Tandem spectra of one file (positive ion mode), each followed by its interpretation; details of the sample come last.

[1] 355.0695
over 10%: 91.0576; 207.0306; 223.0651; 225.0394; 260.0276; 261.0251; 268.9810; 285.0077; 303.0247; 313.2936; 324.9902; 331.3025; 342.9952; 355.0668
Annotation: No confident match or formula. Retention time: 7.4 min.

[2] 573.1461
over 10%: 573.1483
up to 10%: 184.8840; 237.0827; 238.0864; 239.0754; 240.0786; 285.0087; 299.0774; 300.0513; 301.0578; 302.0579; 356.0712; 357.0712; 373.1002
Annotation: No confident match or formula. Retention time: 7.6 min.

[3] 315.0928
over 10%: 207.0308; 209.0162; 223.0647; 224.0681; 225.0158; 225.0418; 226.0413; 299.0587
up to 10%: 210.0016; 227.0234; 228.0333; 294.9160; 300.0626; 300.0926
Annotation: Reads as siloxane background ion. (p = 0.95). Retention time: 7.9 min.

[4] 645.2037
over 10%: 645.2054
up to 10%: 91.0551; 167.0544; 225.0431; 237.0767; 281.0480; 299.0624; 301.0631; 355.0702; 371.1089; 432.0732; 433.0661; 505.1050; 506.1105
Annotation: Low-mass fragments fit 91.0551 C7H7+. Commonly read as 91.0551 (benzyl or tropylium), though other structures fit. Retention time: 8.3 min.

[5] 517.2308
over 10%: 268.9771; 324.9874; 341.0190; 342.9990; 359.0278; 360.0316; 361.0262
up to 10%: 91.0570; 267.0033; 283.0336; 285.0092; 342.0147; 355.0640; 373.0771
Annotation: Reads as siloxane background ion. (p = 0.95). Retention time: 8.6 min.

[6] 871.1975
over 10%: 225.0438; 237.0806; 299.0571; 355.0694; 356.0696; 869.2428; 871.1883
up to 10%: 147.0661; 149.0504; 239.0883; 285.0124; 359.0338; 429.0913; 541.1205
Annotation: Reads as siloxane background ion. A better scan would help confirm this. (p = 0.93). Retention time: 8.8 min.

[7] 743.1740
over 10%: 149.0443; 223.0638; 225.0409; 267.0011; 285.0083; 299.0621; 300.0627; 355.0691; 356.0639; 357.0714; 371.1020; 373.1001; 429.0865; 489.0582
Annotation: Reads as siloxane background ion. (p = 0.95). Retention time: 9.0 min.

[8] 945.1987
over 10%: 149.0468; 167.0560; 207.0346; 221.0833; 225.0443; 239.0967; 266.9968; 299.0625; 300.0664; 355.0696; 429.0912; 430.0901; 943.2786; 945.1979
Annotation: Reads as siloxane background ion. A better scan would help confirm this. (p = 0.93). Retention time: 9.3 min.

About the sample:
Instrument: maXis
This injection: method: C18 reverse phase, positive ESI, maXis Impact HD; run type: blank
Title: HMP cultures full set
